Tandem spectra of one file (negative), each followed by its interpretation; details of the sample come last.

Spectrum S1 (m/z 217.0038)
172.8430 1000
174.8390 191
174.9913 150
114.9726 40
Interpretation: Reads as inorganic or metal-containing ion. Estimated probability 0.80. Elutes at 0.8 min.

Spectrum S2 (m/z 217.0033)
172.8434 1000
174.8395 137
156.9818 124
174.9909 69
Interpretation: Reads as inorganic or metal-containing ion. Estimated probability 0.80. Elutes at 0.8 min.

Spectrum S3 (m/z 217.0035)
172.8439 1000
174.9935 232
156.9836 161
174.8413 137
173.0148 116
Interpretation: Reads as inorganic or metal-containing ion. Estimated probability 0.80. Elutes at 0.8 min.

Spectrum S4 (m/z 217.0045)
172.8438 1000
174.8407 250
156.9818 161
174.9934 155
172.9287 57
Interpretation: Reads as inorganic or metal-containing ion. Estimated probability 0.80. Elutes at 0.8 min.

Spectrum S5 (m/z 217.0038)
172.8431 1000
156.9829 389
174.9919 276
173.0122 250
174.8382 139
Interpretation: Reads as inorganic or metal-containing ion. A better scan would help confirm this. Estimated probability 0.78. Elutes at 0.8 min.

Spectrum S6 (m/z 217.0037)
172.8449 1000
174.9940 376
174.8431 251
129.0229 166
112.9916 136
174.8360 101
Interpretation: Reads as inorganic or metal-containing ion. Estimated probability 0.80. Elutes at 0.9 min.

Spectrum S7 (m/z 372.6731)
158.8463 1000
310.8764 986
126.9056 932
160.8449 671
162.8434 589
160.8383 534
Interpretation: Reads as inorganic or metal-containing ion. Estimated probability 0.80. Elutes at 5.0 min.

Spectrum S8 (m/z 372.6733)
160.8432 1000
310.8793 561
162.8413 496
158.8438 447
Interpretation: Reads as inorganic or metal-containing ion. A better scan would help confirm this. Estimated probability 0.78. Elutes at 5.0 min.

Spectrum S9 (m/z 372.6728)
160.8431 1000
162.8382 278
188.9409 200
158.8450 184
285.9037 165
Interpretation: Reads as inorganic or metal-containing ion. A better scan would help confirm this. Estimated probability 0.78. Elutes at 5.1 min.

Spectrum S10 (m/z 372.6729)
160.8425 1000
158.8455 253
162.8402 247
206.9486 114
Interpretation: Reads as inorganic or metal-containing ion. A better scan would help confirm this. Estimated probability 0.78. Elutes at 5.1 min.

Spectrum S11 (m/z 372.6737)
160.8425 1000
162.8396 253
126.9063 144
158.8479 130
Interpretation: Reads as inorganic or metal-containing ion. A better scan would help confirm this. Estimated probability 0.78. Elutes at 5.1 min.

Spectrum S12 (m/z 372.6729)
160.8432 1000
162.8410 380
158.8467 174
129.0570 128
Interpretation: Reads as inorganic or metal-containing ion. A better scan would help confirm this. Estimated probability 0.78. Elutes at 5.2 min.

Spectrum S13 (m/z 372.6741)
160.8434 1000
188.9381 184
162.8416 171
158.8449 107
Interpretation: Reads as inorganic or metal-containing ion. A better scan would help confirm this. Estimated probability 0.78. Elutes at 5.2 min.

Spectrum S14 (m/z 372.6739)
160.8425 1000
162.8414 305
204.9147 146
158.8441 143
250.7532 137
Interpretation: Reads as inorganic or metal-containing ion. A better scan would help confirm this. Estimated probability 0.78. Elutes at 5.3 min.

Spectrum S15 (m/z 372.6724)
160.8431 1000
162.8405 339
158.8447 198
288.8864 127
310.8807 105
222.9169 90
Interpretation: Reads as inorganic or metal-containing ion. A better scan would help confirm this. Estimated probability 0.78. Elutes at 5.3 min.

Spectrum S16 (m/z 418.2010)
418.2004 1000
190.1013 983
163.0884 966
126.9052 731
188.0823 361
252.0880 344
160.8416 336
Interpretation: Composition C22H24N7O2-; not identified further. A better scan would help confirm this. Elutes at 5.4 min.

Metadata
Species: Asparagopsis taxiformis
Instrument: Bruker timsTOF
Material: gametophyte thalli
Sampling year: 2023
Time: Winter
Sample: fractiontype: D'; temp: 17; month: 2
Study: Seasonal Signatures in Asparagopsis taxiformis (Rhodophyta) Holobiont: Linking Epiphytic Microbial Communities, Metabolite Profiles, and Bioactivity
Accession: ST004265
